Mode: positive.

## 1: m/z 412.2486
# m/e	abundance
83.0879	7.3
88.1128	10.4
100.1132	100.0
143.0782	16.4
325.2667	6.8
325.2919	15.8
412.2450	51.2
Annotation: Fragments with one fitting formula: 100.1132 C6H14N+, 88.1128 C5H14N+. It comes off at 1.5 min.

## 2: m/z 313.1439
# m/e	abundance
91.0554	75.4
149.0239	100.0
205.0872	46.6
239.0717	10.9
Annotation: Likely Benzyl butyl phthalate, CCCCOC(=O)c1ccccc1C(=O)OCc1ccccc1 or a close isomer (C19H20O4, [M+H]+). Class: Benzene and substituted derivatives. (p = 0.81). It comes off at 1.5 min.
Candidates for C19H20O4 [M+H]+, with the chance of each: 45% Benzyl butyl phthalate, CCCCOC(=O)c1ccccc1C(=O)OCc1ccccc1; 55% other
Fragment ions: m/z 239.0717 C15H11O3+ (C4H10O lost); m/z 205.0872 C12H13O3+ (C7H8O lost); m/z 149.0239 C8H5O3+ (C11H16O lost); m/z 91.0554 C7H7+

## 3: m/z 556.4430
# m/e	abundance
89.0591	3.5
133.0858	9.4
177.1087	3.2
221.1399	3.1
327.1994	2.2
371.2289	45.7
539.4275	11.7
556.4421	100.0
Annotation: [M+NH4]+ of C28H58O9; a weak lead is Octaethylene glycol monododecyl ether, CCCCCCCCCCCCOCCOCCOCCOCCOCCOCCOCCOCCO or something close to it. Class: Organooxygen compounds. (p = 0.53). It comes off at 1.5 min.
Candidates for C28H58O9 [M+NH4]+, with the chance of each: 34% Octaethylene glycol monododecyl ether, CCCCCCCCCCCCOCCOCCOCCOCCOCCOCCOCCOCCO; 4% CCCCCCCCCCC(C)OCCOCCOCCOCCOCCOCCOCCOCCO (in silico); 62% other
Fragment ions: m/z 556.4421 C28H62NO9+ precursor; m/z 371.2289 C16H35O9+ (C12H27N lost); m/z 327.1994 C14H31O8+; m/z 221.1399 C10H21O5+; m/z 133.0858 C6H13O3+; m/z 89.0591 C4H9O2+

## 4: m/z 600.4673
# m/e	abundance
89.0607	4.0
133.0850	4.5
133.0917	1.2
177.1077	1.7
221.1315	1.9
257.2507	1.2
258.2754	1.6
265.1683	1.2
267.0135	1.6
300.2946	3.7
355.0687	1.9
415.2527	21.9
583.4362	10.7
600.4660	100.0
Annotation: [M+NH4]+ of C30H62O10; a weak lead is Polidocanol, CCCCCCCCCCCCOCCOCCOCCOCCOCCOCCOCCOCCOCCO or something close to it. This scan alone may not settle the call. (p = 0.54). It comes off at 1.5 min.
Candidates for C30H62O10 [M+NH4]+, with the chance of each: 54% Polidocanol, CCCCCCCCCCCCOCCOCCOCCOCCOCCOCCOCCOCCOCCO; 46% other
Fragment ions: m/z 600.4660 C30H66NO10+ precursor; m/z 415.2527 C18H39O10+ (C12H27N lost); m/z 221.1315 C17H17+; m/z 133.0850 C6H13O3+; m/z 89.0607 C4H9O2+

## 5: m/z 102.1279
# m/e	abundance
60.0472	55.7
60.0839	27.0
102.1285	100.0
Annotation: Best ion formula, uncertain: C6H16N+. It comes off at 1.5 min.

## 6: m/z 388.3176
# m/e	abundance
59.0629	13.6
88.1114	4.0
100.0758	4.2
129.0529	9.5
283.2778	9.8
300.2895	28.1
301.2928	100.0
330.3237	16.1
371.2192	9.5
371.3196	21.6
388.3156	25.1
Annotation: Best ion formula, uncertain: C25H42NO2+. This scan alone may not settle the call. Much of the strong signal is not assigned to this ion. It comes off at 1.6 min.

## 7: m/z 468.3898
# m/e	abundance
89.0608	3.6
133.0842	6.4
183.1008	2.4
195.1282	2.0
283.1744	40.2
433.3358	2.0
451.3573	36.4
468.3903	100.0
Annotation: Best ion formula, uncertain: C24H54NO7+. The call may need more than this one scan. It comes off at 1.7 min.

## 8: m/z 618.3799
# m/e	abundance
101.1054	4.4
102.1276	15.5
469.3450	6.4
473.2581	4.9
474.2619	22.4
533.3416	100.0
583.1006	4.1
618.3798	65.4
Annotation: Fragments with one fitting formula: 102.1276 C6H16N+. Tentative formulas, best first: C38H52NO6+, score 0.14. It comes off at 1.9 min.

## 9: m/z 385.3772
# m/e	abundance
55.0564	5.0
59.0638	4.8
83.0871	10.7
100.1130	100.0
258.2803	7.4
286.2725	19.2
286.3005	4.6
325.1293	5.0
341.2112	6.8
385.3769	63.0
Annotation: Fragments with one fitting formula: 100.1130 C6H14N+, 83.0871 C6H11+. Tentative formulas, best first: C23H49N2O2+, score 0.46. It comes off at 2.0 min.

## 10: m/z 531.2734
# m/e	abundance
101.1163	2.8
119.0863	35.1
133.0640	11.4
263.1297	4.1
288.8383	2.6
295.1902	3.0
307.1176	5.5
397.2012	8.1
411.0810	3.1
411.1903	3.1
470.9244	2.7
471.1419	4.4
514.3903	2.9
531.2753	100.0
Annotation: Best ion formula, uncertain: C33H39O6+. Another ion of the same compound would help confirm this. (p = 0.79). It comes off at 2.2 min.
Fragment ions: m/z 531.2753 C33H39O6+ precursor; m/z 397.2012 C24H29O5+ (C9H10O lost); m/z 307.1176 C16H19O6+; m/z 295.1902 C17H27O4+; m/z 263.1297 C15H19O4+; m/z 133.0640 C9H9O+; m/z 119.0863 C9H11+

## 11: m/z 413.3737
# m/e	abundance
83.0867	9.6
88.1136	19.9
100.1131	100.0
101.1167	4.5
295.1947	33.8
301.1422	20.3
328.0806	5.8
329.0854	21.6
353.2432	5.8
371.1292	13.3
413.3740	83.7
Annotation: Fragments with one fitting formula: 100.1131 C6H14N+, 88.1136 C5H14N+, 83.0867 C6H11+. It comes off at 2.2 min.

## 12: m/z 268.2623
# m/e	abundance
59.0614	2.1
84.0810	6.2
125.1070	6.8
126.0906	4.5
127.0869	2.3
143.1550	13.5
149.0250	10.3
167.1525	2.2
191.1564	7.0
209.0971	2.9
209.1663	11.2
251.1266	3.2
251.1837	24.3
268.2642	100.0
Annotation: Fragments with one fitting formula: 84.0810 C5H10N+, 59.0614 C2H7N2+. Commonly read as 84.0810 (lysine or pipecolate immonium), though other structures fit. It comes off at 2.2 min.

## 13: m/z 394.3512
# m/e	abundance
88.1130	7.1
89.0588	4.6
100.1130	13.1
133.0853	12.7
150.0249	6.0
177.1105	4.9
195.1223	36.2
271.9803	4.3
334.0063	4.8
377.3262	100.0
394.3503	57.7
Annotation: Likely formula C21H44O5 ([M+NH4]+, ion C21H48NO5+). Class: Organooxygen compounds. (p = 0.90). It comes off at 2.3 min.
Candidates for C21H44O5 [M+NH4]+, with the chance of each: 13% 2-[2-[2-(2-tridecoxyethoxy)ethoxy]ethoxy]ethanol, CCCCCCCCCCCCCOCCOCCOCCOCCO; 3% 2-[2-[2-[2-(11-methyldodecoxy)ethoxy]ethoxy]ethoxy]ethanol, CC(C)CCCCCCCCCCOCCOCCOCCOCCO; 84% other
Fragment ions: m/z 394.3503 C21H48NO5+ precursor; m/z 377.3262 C21H45O5+ (NH3 lost); m/z 195.1223 C8H19O5+ (C13H29N lost)

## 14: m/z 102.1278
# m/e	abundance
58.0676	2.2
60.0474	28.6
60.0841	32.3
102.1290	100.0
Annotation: Best ion formula, uncertain: C6H16N+. It comes off at 2.3 min.

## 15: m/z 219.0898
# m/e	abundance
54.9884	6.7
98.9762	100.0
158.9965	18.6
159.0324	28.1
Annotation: Likely metal adduct ion. (p = 0.71). It comes off at 2.3 min.

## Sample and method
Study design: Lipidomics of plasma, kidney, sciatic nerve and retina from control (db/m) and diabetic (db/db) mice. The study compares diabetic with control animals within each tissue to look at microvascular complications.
Run type: standard
Material: lipid standards
Data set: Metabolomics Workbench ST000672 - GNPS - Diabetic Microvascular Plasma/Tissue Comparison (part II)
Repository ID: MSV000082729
